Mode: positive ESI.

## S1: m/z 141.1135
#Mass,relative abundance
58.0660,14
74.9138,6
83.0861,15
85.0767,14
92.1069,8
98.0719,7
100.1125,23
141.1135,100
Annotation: The ion is C6H13N4+. Eluted at 24 s.

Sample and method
MS platform: Q Exactive
Study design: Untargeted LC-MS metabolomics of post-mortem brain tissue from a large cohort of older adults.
Material: standard mix
Run type: standard
Dataset: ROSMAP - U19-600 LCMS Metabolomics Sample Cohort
